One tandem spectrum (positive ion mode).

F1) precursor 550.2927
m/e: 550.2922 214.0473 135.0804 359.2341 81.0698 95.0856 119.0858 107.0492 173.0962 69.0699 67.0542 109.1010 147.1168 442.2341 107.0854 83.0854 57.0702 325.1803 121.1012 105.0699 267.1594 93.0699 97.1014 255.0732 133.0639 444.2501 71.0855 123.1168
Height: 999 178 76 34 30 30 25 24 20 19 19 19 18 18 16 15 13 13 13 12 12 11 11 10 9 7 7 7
Tentative composition C34H41NNaO4+. This ion alone may not settle the call. Confidence 0.76. Retention 7.5 min.
Fragment ions: m/z 550.2922 C34H41NNaO4+ (precursor) | m/z 444.2501 C27H35NNaO3+ loss of C7H6O | m/z 442.2341 C27H33NNaO3+ loss of C7H8O | m/z 359.2341 C24H32NaO+ loss of C10H9NO3 | m/z 325.1803 C21H25O3+ | m/z 267.1594 C15H23O4+ | m/z 214.0473 C10H9NNaO3+ | m/z 173.0962 C12H13O+ | m/z 147.1168 C11H15+ | m/z 135.0804 C9H11O+ | m/z 133.0639 C9H9O+ | m/z 121.1012 C9H13+ | m/z 119.0858 C9H11+ | m/z 109.1010 C8H13+ | m/z 107.0854 C8H11+ | m/z 107.0492 C7H7O+ | m/z 105.0699 C8H9+ | m/z 97.1014 C7H13+ | m/z 95.0856 C7H11+ | m/z 93.0699 C7H9+ | m/z 83.0854 C6H11+ | m/z 81.0698 C6H9+ | m/z 69.0699 C5H9+ | m/z 67.0542 C5H7+ | m/z 57.0702 C4H9+

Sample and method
Instrument: Q Exactive
Method: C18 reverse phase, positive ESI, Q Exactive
Run type: blank
Title: Chemical and Genetic Fungal Diversity
Repository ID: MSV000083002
